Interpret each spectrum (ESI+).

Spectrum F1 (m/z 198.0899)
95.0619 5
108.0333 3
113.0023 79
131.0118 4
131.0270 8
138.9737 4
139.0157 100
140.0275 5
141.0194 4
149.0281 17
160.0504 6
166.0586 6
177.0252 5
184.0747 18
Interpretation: Neutral losses: C3H9N to 139.0157. Tentative formulas, best first: C5H16N3O3S+, score 0.17. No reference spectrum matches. Eluted at 0.3 min.

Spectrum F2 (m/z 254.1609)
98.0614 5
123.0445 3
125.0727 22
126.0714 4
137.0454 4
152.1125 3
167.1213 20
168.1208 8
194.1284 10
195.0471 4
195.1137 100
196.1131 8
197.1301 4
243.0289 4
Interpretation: Tentatively Verpacamide A, NC(N)=NCCCC1NC(=O)C2CCCN2C1=O or a related isomer (C11H19N5O2, [M+H]+). This scan alone may not settle the call. (p = 0.57). Eluted at 0.5 min.
Ranked candidates for C11H19N5O2 [M+H]+: Verpacamide A, NC(N)=NCCCC1NC(=O)C2CCCN2C1=O, p=0.57; not listed, p=0.43
Peak assignments: m/z 194.1284 C10H16N3O+ (CH4N2O lost); m/z 195.1137 C10H15N2O2+ (CH5N3 lost)

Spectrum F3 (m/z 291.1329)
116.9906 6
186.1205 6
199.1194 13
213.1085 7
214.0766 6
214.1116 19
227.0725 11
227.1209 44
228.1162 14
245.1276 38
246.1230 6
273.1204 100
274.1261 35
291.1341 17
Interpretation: Composition C15H19N2O4+; not identified further. This scan alone may not settle the call. Eluted at 1.6 min.

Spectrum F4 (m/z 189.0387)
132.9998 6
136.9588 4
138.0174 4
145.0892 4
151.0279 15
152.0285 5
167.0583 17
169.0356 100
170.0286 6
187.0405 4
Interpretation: Ion formula probably C6H6N4NaO2+. Another ion of the same compound would help confirm this. Much of the strong signal is not assigned to this ion. Eluted at 3.1 min.

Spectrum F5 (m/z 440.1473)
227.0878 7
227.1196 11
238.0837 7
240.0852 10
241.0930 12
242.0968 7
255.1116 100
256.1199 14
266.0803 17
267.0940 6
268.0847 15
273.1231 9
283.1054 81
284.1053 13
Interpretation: Tentative formulas, best first: C19H26N3O7S+, score 0.27. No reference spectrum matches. Eluted at 3.1 min.

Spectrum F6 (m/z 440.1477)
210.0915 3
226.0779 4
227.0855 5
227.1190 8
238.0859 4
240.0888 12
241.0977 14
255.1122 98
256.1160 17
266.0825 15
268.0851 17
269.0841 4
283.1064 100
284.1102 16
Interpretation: Tentative formulas, best first: C19H26N3O7S+, score 0.28. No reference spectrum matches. Eluted at 3.2 min.

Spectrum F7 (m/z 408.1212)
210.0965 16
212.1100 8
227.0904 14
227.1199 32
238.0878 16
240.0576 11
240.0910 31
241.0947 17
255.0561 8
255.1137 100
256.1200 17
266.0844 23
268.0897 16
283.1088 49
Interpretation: Ion C18H22N3O6S+, likely [M+H]+ of C18H21N3O6S; structure open. (p = 0.78). Eluted at 3.3 min.
Peak assignments: m/z 210.0965 C7H16NO6+ (C11H6N2S lost); m/z 212.1100 C11H18NOS+ (C7H4N2O5 lost); m/z 227.0904 C11H15O5+ (C7H7N3OS lost); m/z 238.0878 C12H16NO2S+ (C6H6N2O4 lost); m/z 240.0576 C13H10N3S+ (C5H12O6 lost); m/z 241.0947 C11H15NO5+•; m/z 255.1137 C15H15N2O2+ (C3H7NO4S lost); m/z 266.0844 C13H16NO3S+ (C5H6N2O3 lost); m/z 268.0897 C15H14N3S+ (C3H8O6 lost)

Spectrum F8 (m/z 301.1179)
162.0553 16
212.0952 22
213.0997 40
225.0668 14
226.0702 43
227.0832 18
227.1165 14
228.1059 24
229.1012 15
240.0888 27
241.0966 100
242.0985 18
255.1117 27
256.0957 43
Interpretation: Ion C16H17N2O4+, likely [M+H]+ of C16H16N2O4; structure open. (p = 0.70). Eluted at 3.3 min.
Ranked candidates for C16H16N2O4 [M+H]+: C=CC1=C(C)C(=CC2=NC(=O)C(CCC(=O)O)=C2C)NC1=O, p=0.14; CCc1cc(=O)n(C)c2c1C(=O)C1=C(NC(O)C=C1C)C2=O, p=0.04; not listed, p=0.82
Peak assignments: m/z 162.0553 C9H8NO2+ (C7H9NO2 lost); m/z 212.0952 C13H12N2O+•; m/z 225.0668 C13H9N2O2+ (C3H8O2 lost); m/z 227.1165 C14H15N2O+ (C2H2O3 lost); m/z 240.0888 C14H12N2O2+•; m/z 241.0966 C14H13N2O2+ (C2H4O2 lost); m/z 255.1117 C15H15N2O2+ (CH2O2 lost); m/z 256.0957 C15H14NO3+ (CH3NO lost)

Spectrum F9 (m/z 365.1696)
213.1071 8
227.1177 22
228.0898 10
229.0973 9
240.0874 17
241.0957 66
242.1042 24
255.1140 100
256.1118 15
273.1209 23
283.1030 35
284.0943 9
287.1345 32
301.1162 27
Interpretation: Ion C18H25N2O6+, likely [M+H]+ of C18H24N2O6; structure open. (p = 0.85). Eluted at 3.5 min.
Peak assignments: m/z 213.1071 C6H17N2O6+ (C12H8 lost); m/z 227.1177 C14H15N2O+ (C4H10O5 lost); m/z 229.0973 C13H13N2O2+ (C5H12O4 lost); m/z 240.0874 C11H14NO5+ (C7H11NO lost); m/z 241.0957 C11H15NO5+•; m/z 242.1042 C14H14N2O2+•; m/z 255.1140 C15H15N2O2+ (C3H10O4 lost); m/z 283.1030 C13H17NO6+•; m/z 287.1345 C13H21NO6+•; m/z 301.1162 C16H17N2O4+ (C2H8O2 lost)

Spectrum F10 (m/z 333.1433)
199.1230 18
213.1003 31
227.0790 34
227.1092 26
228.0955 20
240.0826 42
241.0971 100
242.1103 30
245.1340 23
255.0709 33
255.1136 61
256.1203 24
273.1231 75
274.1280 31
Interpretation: Ion formula probably C17H21N2O5+. (p = 0.54). Eluted at 3.5 min.
Ranked candidates for C17H20N2O5 [M+H]+: COC(=O)C1=C(C(C)=O)N2N=CC3=C(CCCC3)C2C1C(=O)OC, p=0.07; COC12C(COC(C)=O)C3=C(C(=O)C(C)=C(C)C3=O)N1CC1NC12, p=0.05; COC(=O)C=C(Nc1ccc2c(c1)C(C)(C)CC(=O)N2)C(=O)OC, p=0.04; COC(=O)C=C(Nc1cccc2c1NC(=O)CC2(C)C)C(=O)OC, p=0.03; not listed, p=0.81
Peak assignments: m/z 199.1230 C13H15N2+ (C4H6O5 lost); m/z 213.1003 C13H13N2O+ (C4H8O4 lost); m/z 227.0790 C10H13NO5+•; m/z 241.0971 C14H13N2O2+ (C3H8O3 lost); m/z 255.1136 C15H15N2O2+ (C2H6O3 lost); m/z 256.1203 C15H16N2O2+•; m/z 273.1231 C15H17N2O3+ (C2H4O2 lost)

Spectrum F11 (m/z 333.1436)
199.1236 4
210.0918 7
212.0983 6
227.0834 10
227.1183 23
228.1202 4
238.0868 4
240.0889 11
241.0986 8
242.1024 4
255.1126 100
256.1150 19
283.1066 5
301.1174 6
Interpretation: Ion C17H21N2O5+, likely [M+H]+ of C17H20N2O5; structure open. (p = 0.90). Eluted at 3.6 min.
Peak assignments: m/z 199.1236 C13H15N2+ (C4H6O5 lost); m/z 210.0918 C14H12NO+ (C3H9NO4 lost); m/z 227.1183 C14H15N2O+ (C3H6O4 lost); m/z 238.0868 C15H12NO2+ (C2H9NO3 lost); m/z 240.0889 C14H12N2O2+•; m/z 241.0986 C14H13N2O2+ (C3H8O3 lost); m/z 255.1126 C15H15N2O2+ (C2H6O3 lost); m/z 283.1066 C16H15N2O3+ (CH6O2 lost); m/z 301.1174 C16H17N2O4+ (CH4O lost)

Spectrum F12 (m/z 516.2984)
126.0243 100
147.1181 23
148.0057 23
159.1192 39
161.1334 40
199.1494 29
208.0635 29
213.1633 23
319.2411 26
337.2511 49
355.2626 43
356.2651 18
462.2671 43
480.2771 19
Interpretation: Composition C26H46NO7S+; not identified further. Likely class: Steroids and steroid derivatives. (p = 1.00). Eluted at 4.1 min.
Peak assignments: m/z 148.0057 C4H6NO3S+; m/z 159.1192 C9H19S+; m/z 161.1334 C12H17+; m/z 208.0635 C7H14NO4S+; m/z 213.1633 C16H21+; m/z 319.2411 C24H31+ (C2H15NO7S lost); m/z 337.2511 C24H33O+ (C2H13NO6S lost); m/z 355.2626 C24H35O2+ (C2H11NO5S lost); m/z 462.2671 C26H40NO4S+ (3 H2O lost); m/z 480.2771 C26H42NO5S+ (2 H2O lost)

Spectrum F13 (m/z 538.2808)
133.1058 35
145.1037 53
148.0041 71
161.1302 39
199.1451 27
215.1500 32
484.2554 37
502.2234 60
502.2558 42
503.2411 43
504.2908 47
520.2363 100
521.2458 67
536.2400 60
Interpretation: Composition C26H45NNaO7S+; not identified further. This scan alone may not settle the call. Eluted at 4.3 min.

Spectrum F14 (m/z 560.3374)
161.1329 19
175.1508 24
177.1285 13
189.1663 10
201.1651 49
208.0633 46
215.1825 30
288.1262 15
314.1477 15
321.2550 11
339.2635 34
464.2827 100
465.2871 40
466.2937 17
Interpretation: Fragments with one fitting formula: 161.1329 C12H17+. Formula: undetermined. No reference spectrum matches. Eluted at 4.6 min.

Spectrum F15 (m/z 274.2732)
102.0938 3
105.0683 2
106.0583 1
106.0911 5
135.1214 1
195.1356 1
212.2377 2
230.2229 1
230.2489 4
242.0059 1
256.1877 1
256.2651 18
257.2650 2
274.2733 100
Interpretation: Composition C16H36NO2+; not identified further. This scan alone may not settle the call. Eluted at 4.7 min.

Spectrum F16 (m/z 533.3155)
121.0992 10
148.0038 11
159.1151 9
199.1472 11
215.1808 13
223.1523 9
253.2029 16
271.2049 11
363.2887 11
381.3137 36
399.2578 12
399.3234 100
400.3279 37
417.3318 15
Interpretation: Ion C27H49O8S+, likely [M+H]+ of C27H48O8S; structure open. Much of the strong signal is not assigned to this ion. Eluted at 4.9 min.

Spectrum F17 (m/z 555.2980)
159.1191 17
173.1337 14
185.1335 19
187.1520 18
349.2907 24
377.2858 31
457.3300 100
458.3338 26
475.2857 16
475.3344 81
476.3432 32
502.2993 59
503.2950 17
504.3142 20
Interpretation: Ion formula probably C27H48NaO8S+. Likely class: Steroids and steroid derivatives. This scan alone may not settle the call. (p = 0.89). Eluted at 4.9 min.
Peak assignments: m/z 159.1191 C9H19S+; m/z 185.1335 C14H17+; m/z 187.1520 C11H23S+; m/z 457.3300 C27H46NaO4+ (H2O4S lost); m/z 475.2857 C26H44NaO4S+ (CH4O4 lost)

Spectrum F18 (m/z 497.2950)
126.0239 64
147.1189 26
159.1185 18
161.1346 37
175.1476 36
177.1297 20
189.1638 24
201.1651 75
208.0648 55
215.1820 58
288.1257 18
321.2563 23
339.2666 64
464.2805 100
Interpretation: Ion formula probably C27H45O6S+. Likely class: Steroids and steroid derivatives. This scan alone may not settle the call. (p = 0.85). Eluted at 4.9 min.
Peak assignments: m/z 147.1189 C8H19S+; m/z 161.1346 C9H21S+; m/z 175.1476 C13H19+; m/z 177.1297 C9H21OS+; m/z 189.1638 C14H21+; m/z 215.1820 C13H27S+; m/z 321.2563 C24H33+ (C3H12O6S lost); m/z 339.2666 C24H35O+ (C3H10O5S lost)

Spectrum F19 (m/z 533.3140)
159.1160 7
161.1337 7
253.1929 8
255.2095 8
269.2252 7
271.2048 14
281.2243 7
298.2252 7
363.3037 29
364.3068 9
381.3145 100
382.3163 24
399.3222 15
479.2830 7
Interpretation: Composition C27H49O8S+; not identified further. Much of the strong signal is not assigned to this ion. Eluted at 5.0 min.

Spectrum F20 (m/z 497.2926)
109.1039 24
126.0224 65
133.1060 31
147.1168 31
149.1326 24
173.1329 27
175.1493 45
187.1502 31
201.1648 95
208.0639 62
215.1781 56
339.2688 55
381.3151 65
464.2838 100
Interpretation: Composition C27H45O6S+; not identified further. Eluted at 5.0 min.

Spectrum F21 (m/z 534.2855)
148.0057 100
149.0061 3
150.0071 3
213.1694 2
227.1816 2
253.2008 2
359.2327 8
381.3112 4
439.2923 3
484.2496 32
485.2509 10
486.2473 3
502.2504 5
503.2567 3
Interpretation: Ion formula probably C27H45NNaO6S+. This scan alone may not settle the call. (p = 0.79). Eluted at 5.2 min.
Peak assignments: m/z 148.0057 C4H6NO3S+

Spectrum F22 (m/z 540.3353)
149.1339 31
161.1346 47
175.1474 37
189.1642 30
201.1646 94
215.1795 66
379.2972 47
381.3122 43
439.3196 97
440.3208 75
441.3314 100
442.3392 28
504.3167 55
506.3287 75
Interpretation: Composition C29H50NO6S+; not identified further. Likely class: Steroids and steroid derivatives. (p = 0.99). Eluted at 5.4 min.
Peak assignments: m/z 161.1346 C9H21S+; m/z 175.1474 C13H19+; m/z 189.1642 C14H21+; m/z 201.1646 C15H21+; m/z 215.1795 C16H23+; m/z 379.2972 C27H39O+ (C2H11NO5S lost); m/z 381.3122 C27H41O+ (C2H9NO5S lost); m/z 439.3196 C29H43O3+ (H7NO3S lost); m/z 440.3208 C25H46NO3S+ (C4H4O3 lost); m/z 504.3167 C29H46NO4S+ (2 H2O lost)

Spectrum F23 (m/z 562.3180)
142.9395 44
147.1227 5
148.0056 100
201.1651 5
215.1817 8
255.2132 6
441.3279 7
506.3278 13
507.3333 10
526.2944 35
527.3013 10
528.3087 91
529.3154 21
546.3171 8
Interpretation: Ion formula probably C29H49NNaO6S+. Likely class: Steroids and steroid derivatives. Another ion of the same compound would help confirm this. (p = 0.89). Eluted at 5.4 min.
Peak assignments: m/z 142.9395 C2NaO4S+; m/z 148.0056 C4H6NO3S+; m/z 215.1817 C13H27S+; m/z 255.2132 C16H31S+

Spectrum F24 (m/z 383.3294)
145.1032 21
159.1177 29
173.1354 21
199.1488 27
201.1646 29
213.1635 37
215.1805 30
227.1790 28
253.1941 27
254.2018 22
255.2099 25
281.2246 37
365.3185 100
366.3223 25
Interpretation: Ion C27H43O+, likely [M+H-2H2O]+ of C27H46O3; structure open. Likely class: Steroids and steroid derivatives. (p = 0.79). Eluted at 5.4 min.
Ranked candidates for C27H46O3 [M+H-2H2O]+: CC(C)=CCCC(C)C1CCC2C3C(O)CC4CC(O)CCC4(C)C3CC(O)C12C, p=0.11; not listed, p=0.89
Peak assignments: m/z 159.1177 C12H15+; m/z 199.1488 C15H19+ (C12H24O lost); m/z 201.1646 C15H21+ (C12H22O lost); m/z 213.1635 C16H21+ (C11H22O lost); m/z 215.1805 C16H23+ (C11H20O lost); m/z 227.1790 C17H23+ (C10H20O lost); m/z 253.1941 C19H25+ (C8H18O lost); m/z 254.2018 C19H26+•; m/z 255.2099 C19H27+ (C8H16O lost); m/z 281.2246 C21H29+ (C6H14O lost); m/z 365.3185 C27H41+ (H2O lost)

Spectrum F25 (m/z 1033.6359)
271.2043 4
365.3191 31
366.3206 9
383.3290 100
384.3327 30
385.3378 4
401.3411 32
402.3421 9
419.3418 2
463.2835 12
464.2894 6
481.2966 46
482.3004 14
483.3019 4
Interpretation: Ion formula probably C54H97O14S2+. (p = 0.57). Eluted at 5.4 min.
Peak assignments: m/z 365.3191 C27H41+; m/z 383.3290 C27H43O+

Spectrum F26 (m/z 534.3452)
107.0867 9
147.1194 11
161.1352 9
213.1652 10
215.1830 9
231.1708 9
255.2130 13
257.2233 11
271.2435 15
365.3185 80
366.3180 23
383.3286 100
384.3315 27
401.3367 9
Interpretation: Composition C27H52NO7S+; not identified further. This scan alone may not settle the call. Eluted at 5.5 min.

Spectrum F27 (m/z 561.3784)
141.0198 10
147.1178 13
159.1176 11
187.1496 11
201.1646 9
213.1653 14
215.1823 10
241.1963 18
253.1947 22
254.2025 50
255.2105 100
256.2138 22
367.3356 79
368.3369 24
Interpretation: Ion formula probably C33H53O7+. (p = 0.66). Eluted at 5.7 min.
Ranked candidates for C33H52O7 [M+H]+: Vitamin D3 glucosiduronate, C=C1CCC(OC2OC(C(=O)O)C(O)C(O)C2O)CC1=CC=C1CCCC2(C)C1CCC2C(C)CCCC(C)C, p=0.30; not listed, p=0.70
Peak assignments: m/z 147.1178 C11H15+; m/z 159.1176 C12H15+; m/z 201.1646 C15H21+; m/z 241.1963 C18H25+; m/z 253.1947 C19H25+; m/z 254.2025 C19H26+•; m/z 255.2105 C19H27+; m/z 367.3356 C27H43+ (C6H10O7 lost)

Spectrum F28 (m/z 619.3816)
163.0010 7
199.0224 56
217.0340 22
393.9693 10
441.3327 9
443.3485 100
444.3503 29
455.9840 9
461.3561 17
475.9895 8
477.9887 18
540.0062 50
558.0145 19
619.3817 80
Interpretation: Ion formula probably C33H56NaO9+. (p = 0.62). Eluted at 5.7 min.
Peak assignments: m/z 163.0010 C6H4NaO4+; m/z 217.0340 C8H9O7+; m/z 443.3485 C27H48NaO3+ (C6H8O6 lost); m/z 461.3561 C27H50NaO4+ (C6H6O5 lost); m/z 619.3817 C33H56NaO9+ precursor

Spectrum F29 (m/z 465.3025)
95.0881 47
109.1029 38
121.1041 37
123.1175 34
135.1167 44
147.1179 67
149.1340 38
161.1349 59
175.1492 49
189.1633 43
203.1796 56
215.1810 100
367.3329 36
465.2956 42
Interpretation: Ion C27H45O4S+, likely [M+H-2H2O]+ of C27H48O6S; structure open. Likely class: Steroids and steroid derivatives. (p = 0.89). Eluted at 6.1 min.
Ranked candidates for C27H48O6S [M+H-2H2O]+: CC(C)C(CCC(C)C1CCC2C3C(O)CC4CC(O)CCC4(C)C3CCC12C)OS(=O)(=O)O, p=0.17; CC(CCCC(C)C1CCC2C3C(O)CC4CC(O)CCC4(C)C3CCC12C)COS(=O)(=O)O (in silico), p=0.08; not listed, p=0.75
Peak assignments: m/z 123.1175 C9H15+; m/z 135.1167 C10H15+; m/z 161.1349 C9H21S+; m/z 175.1492 C13H19+; m/z 189.1633 C14H21+; m/z 203.1796 C15H23+; m/z 215.1810 C13H27S+; m/z 367.3329 C27H43+ (H2O4S lost)

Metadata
Source given for the study: animalia
MS platform: maXis
Preparation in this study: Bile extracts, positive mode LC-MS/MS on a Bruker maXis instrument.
Method: positive mode LC-MS/MS, maXis
Material: bile
Title: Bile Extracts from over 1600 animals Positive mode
Tags: Bile Acids, Animals, Bile Salts
